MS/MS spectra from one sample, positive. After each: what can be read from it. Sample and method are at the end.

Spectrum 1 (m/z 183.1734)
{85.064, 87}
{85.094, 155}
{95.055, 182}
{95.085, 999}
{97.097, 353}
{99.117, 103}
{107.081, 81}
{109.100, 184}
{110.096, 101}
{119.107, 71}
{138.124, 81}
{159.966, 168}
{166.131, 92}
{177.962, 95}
Likely formula C12H22O ([M+H]+, ion C12H23O+). Estimated probability 0.89. RT = 6.3 min.
Assigned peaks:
  m/z 85.064 C5H9O+ (loss of C7H14)
  m/z 95.085 C7H11+ (loss of C5H12O)
  m/z 99.117 C7H15+ (loss of C5H8O)
  m/z 109.100 C8H13+ (loss of C4H10O)
Ranked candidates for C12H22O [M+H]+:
  Geosmin, CC1CCCC2(C)CCCCC12O: 38%
  8,8a-Dimethyl-2,3,4,4a,5,6,7,8-octahydro-1H-naphthalen-1-ol, CC1CCCC2CCCC(O)C12C: 5%
  none of these: 57%

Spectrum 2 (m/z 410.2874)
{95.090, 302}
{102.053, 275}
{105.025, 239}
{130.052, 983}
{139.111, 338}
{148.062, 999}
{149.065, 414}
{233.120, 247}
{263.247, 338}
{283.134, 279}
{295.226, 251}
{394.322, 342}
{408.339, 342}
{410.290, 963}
Tentative composition C23H40NO5+. Much of the strong signal is not assigned to this ion. RT = 6.3 min

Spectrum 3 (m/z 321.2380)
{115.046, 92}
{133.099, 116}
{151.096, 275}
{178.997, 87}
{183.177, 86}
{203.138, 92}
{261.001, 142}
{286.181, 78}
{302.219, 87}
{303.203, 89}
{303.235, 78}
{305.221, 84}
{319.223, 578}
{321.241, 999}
Tentative composition C20H33O3+. A better scan would help confirm this. RT = 6.3 min

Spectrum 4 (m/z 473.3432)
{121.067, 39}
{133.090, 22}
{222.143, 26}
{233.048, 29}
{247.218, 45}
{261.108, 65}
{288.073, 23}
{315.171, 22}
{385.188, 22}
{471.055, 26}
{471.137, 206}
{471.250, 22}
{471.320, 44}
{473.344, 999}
Tentative composition C26H49O7+. A better scan would help confirm this. RT = 6.3 min

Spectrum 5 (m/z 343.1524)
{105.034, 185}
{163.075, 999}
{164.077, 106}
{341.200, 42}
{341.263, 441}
Likely Di(propylene glycol) dibenzoate, CC(COCC(C)OC(=O)c1ccccc1)OC(=O)c1ccccc1 or a close isomer (C20H22O5, [M+H]+). A better scan would help confirm this. Estimated probability 0.70. RT = 6.3 min.
Assigned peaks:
  m/z 105.034 C7H5O+
  m/z 163.075 C10H11O2+
Ranked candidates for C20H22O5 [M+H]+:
  Di(propylene glycol) dibenzoate, CC(COCC(C)OC(=O)c1ccccc1)OC(=O)c1ccccc1: 38%
  2-(2-benzoyloxypropoxy)propyl benzoate, CC(COC(=O)c1ccccc1)OCC(C)OC(=O)c1ccccc1: 9%
  3-(3-benzoyloxypropoxy)propyl benzoate, O=C(OCCCOCCCOC(=O)c1ccccc1)c1ccccc1: 5%
  none of these: 48%

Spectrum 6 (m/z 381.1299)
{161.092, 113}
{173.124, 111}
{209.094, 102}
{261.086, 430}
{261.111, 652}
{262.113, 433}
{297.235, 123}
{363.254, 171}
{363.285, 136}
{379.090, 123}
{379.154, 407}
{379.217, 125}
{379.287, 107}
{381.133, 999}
Tentative composition C20H22NaO6+. A better scan would help confirm this. Much of the strong signal is not assigned to this ion. RT = 6.3 min

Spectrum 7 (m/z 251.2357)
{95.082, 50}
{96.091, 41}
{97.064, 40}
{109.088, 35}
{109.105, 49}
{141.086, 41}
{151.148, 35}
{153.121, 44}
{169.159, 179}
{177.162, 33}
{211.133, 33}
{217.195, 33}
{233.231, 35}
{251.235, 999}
Tentative composition C17H31O+. RT = 6.4 min

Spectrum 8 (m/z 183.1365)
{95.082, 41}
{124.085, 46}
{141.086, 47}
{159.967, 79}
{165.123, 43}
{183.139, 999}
The ion is C11H19O2+. A better scan would help confirm this. RT = 6.4 min

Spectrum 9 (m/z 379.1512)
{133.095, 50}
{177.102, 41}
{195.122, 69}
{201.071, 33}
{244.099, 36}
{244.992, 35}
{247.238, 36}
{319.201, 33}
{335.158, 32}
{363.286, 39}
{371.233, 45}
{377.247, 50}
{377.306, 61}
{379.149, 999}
The ion is C21H24NaO5+. This ion alone may not settle the call. RT = 6.4 min

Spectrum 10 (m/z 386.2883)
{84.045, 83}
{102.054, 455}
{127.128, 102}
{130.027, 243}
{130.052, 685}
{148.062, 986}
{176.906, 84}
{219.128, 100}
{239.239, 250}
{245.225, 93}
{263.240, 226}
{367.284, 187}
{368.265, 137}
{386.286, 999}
[M+H]+ of C21H39NO5; a weak lead is N-Palmitoyl glutamic acid, CCCCCCCCCCCCCCCC(=O)NC(CCC(=O)O)C(=O)O or something close to it. Class: Carboxylic acids and derivatives. Estimated probability 0.56. RT = 6.5 min.
Assigned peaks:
  m/z 84.045 C4H6NO+
  m/z 102.054 C4H8NO2+
  m/z 148.062 C5H10NO4+
  m/z 239.239 C16H31O+
  m/z 245.225 C18H29+
  m/z 386.286 precursor
Ranked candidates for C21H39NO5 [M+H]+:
  N-Palmitoyl glutamic acid, CCCCCCCCCCCCCCCC(=O)NC(CCC(=O)O)C(=O)O: 43%
  none of these: 57%

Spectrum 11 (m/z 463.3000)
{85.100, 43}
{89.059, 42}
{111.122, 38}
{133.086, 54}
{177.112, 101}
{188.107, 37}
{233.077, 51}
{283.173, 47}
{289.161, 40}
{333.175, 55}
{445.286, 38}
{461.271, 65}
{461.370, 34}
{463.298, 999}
By mass alone: 89.059 C4H9O2+, 85.100 C6H13+. RT = 6.5 min

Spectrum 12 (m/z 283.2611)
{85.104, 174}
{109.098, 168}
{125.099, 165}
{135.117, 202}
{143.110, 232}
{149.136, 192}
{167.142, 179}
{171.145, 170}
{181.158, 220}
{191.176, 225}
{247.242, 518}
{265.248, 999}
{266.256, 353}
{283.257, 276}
The ion is C18H35O2+. A better scan would help confirm this. RT = 6.5 min

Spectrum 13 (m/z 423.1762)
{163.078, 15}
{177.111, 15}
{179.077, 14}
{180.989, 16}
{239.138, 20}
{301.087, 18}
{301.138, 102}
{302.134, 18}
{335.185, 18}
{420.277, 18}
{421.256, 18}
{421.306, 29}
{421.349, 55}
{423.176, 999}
The ion is C23H28NaO6+. A better scan would help confirm this. RT = 6.5 min

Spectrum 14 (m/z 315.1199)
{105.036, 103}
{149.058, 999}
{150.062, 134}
Likely Diethylene glycol dibenzoate, O=C(OCCOCCOC(=O)c1ccccc1)c1ccccc1 (C18H18O5, [M+H]+). A better scan would help confirm this. Estimated probability 0.86. RT = 6.6 min.
Assigned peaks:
  m/z 149.058 C9H9O2+ (*CCOC(=O)c1ccccc1)
Ranked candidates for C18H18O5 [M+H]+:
  Diethylene glycol dibenzoate, O=C(OCCOCCOC(=O)c1ccccc1)c1ccccc1: 86%
  none of these: 14%

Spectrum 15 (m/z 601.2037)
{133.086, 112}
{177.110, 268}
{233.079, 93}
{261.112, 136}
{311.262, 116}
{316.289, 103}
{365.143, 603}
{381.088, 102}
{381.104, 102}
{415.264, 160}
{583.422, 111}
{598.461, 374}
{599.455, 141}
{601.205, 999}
Tentative composition C32H34NaO10+. This ion alone may not settle the call. RT = 6.6 min

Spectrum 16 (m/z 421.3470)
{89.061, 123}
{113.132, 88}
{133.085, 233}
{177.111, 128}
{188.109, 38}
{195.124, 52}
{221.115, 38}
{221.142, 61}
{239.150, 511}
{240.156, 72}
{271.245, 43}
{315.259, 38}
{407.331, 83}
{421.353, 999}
Likely formula C23H48O6 ([M+H]+, ion C23H49O6+). A better scan would help confirm this. Estimated probability 0.84. RT = 6.6 min.
Assigned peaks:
  m/z 113.132 C8H17+
  m/z 195.124 C8H19O5+
  m/z 239.150 C10H23O6+
  m/z 421.353 precursor
Ranked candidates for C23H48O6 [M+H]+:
  2-[2-[2-[2-(2-tridecoxyethoxy)ethoxy]ethoxy]ethoxy]ethanol, CCCCCCCCCCCCCOCCOCCOCCOCCOCCO: 30%
  CCCCCCCOCCOCCOCCOCCOCCOCCCCCC: 7%
  CCCCCCCCOCCOCCOCCOCCOCCOCCCCC: 6%
  CCCCCCCC(CCCCC)OCCOCCOCCOCCOCCO: 4%
  none of these: 53%

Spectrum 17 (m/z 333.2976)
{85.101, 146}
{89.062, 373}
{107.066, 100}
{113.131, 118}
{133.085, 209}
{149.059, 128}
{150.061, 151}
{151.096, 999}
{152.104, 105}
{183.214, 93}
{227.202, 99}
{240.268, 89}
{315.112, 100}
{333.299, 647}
Tentative composition C19H41O4+. Class: Organooxygen compounds. Estimated probability 0.66. RT = 6.7 min.
Assigned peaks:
  m/z 85.101 C6H13+
  m/z 113.131 C8H17+
  m/z 151.096 C6H15O4+
  m/z 333.299 precursor
Ranked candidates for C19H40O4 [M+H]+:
  2-[2-(2-tridecoxyethoxy)ethoxy]ethanol, CCCCCCCCCCCCCOCCOCCOCCO: 44%
  none of these: 56%

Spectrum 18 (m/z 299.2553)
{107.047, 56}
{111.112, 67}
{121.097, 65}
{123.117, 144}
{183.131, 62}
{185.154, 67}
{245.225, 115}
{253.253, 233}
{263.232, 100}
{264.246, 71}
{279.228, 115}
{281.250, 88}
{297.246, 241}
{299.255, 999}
Tentative composition C18H35O3+. RT = 6.7 min

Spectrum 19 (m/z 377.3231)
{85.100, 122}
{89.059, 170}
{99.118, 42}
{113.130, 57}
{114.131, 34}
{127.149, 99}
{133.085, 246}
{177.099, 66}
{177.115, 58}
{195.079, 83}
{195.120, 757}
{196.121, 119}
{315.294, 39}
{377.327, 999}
Tentative composition C21H45O5+. A better scan would help confirm this. RT = 6.7 min

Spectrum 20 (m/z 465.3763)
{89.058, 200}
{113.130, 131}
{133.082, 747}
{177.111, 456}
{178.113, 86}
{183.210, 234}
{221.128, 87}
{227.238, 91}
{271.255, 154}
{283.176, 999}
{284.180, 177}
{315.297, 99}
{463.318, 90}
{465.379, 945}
Tentative composition C25H53O7+. A better scan would help confirm this. Estimated probability 0.88. RT = 6.7 min.
Assigned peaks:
  m/z 183.210 C13H27+
  m/z 227.238 C15H31O+
  m/z 283.176 C12H27O7+
  m/z 465.379 precursor
Ranked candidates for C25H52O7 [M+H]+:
  CCCCCCCCCCCCCOCCOCCOCCOCCOCCOCCO: 30%
  CCCCCCCOCCOCCOCCOCCOCCOCCOCCCCCC: 9%
  CCCCCCCCOCCOCCOCCOCCOCCOCCOCCCCC: 6%
  CCCCCCCCC(CCCC)OCCOCCOCCOCCOCCOCCO: 3%
  CCCCCCCCCCCCCCOCC(O)COCCOCCOCCOCCO: 3%
  none of these: 49%

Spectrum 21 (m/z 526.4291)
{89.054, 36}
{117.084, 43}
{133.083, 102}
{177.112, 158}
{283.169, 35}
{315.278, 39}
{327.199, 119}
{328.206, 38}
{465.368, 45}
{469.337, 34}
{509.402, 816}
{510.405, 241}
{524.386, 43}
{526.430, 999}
Tentative composition C27H60NO8+. This ion alone may not settle the call. Estimated probability 0.75. RT = 6.7 min.
Assigned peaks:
  m/z 327.199 C14H31O8+
  m/z 509.402 C27H57O8+ (loss of NH3)
  m/z 526.430 precursor

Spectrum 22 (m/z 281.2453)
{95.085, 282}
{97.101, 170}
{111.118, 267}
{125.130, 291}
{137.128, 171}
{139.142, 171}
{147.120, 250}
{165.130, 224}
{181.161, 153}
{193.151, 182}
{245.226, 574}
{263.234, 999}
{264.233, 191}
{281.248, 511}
The ion is C18H33O2+. Much of the strong signal is not assigned to this ion. RT = 6.8 min

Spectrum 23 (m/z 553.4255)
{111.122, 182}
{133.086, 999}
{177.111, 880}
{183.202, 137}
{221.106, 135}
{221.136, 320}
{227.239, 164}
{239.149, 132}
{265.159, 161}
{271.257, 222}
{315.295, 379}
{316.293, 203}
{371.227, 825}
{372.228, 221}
Tentative composition C29H61O9+. A better scan would help confirm this. Estimated probability 0.77. RT = 6.8 min.
Assigned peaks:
  m/z 133.086 C6H13O3+
  m/z 177.111 C8H17O4+
  m/z 221.136 C10H21O5+
  m/z 227.239 C15H31O+
  m/z 239.149 C10H23O6+
  m/z 371.227 C16H35O9+
Ranked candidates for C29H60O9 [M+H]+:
  CCCCCCCCCCCCCOCCOCCOCCOCCOCCOCCOCCOCCO: 9%
  CC(C)CCCCCCCCCCOCCOCCOCCOCCOCCOCCOCCOCCO: 7%
  none of these: 84%

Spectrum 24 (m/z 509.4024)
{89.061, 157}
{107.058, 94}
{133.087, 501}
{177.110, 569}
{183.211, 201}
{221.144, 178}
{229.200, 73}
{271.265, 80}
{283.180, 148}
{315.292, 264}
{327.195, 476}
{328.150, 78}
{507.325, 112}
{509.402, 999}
Tentative composition C27H57O8+. A better scan would help confirm this. RT = 6.8 min

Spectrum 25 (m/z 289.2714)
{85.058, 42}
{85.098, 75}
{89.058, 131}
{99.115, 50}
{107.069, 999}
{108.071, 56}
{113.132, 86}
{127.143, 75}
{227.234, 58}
Likely formula C17H36O3 ([M+H]+, ion C17H37O3+). A better scan would help confirm this. Estimated probability 0.89. RT = 6.8 min.
Assigned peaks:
  m/z 107.069 C4H11O3+
  m/z 113.132 C8H17+
Ranked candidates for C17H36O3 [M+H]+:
  2-(2-tridecoxyethoxy)ethanol, CCCCCCCCCCCCCOCCOCCO: 10%
  none of these: 90%

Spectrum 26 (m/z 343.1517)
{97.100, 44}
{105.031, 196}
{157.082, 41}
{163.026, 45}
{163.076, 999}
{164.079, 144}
Likely Di(propylene glycol) dibenzoate, CC(COCC(C)OC(=O)c1ccccc1)OC(=O)c1ccccc1 (C20H22O5, [M+H]+). A better scan would help confirm this. Estimated probability 0.76. RT = 6.8 min.
Assigned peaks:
  m/z 97.100 C7H13+
  m/z 163.076 C10H11O2+ (*CC(C)OC(=O)c1ccccc1)
Ranked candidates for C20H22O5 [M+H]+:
  Di(propylene glycol) dibenzoate, CC(COCC(C)OC(=O)c1ccccc1)OC(=O)c1ccccc1: 76%
  none of these: 24%

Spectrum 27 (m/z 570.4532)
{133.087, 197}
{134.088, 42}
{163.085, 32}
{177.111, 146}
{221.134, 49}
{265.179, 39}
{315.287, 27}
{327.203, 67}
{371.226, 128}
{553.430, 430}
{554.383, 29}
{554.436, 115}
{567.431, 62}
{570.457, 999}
Tentative composition C29H64NO9+. This ion alone may not settle the call. Estimated probability 0.63. RT = 6.8 min.
Assigned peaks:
  m/z 133.087 C6H13O3+
  m/z 177.111 C8H17O4+
  m/z 221.134 C17H17+
  m/z 265.179 C16H25O3+
  m/z 327.203 C14H31O8+
  m/z 371.226 C16H35O9+
  m/z 553.430 C29H61O9+ (loss of NH3)
  m/z 570.457 precursor

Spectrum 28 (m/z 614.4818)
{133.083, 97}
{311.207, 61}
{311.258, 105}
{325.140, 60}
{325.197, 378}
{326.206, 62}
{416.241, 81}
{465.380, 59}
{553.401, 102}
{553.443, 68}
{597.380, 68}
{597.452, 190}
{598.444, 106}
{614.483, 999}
Tentative composition C31H68NO10+. A better scan would help confirm this. RT = 6.8 min

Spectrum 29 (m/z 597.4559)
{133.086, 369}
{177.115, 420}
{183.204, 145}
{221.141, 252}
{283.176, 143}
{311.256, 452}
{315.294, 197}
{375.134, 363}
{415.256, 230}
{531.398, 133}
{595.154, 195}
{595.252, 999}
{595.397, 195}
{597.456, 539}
Tentative composition C31H65O10+. Much of the strong signal is not assigned to this ion. RT = 6.8 min

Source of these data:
Source: Homo sapiens
Instrument: maXis
Preparation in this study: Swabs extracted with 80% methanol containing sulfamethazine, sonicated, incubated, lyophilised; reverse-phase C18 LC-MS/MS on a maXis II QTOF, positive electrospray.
Treatment: decomposition of donor body outdoors
Clinical group: deceased
Material: skin swab
Extract: 80% methanol
Method: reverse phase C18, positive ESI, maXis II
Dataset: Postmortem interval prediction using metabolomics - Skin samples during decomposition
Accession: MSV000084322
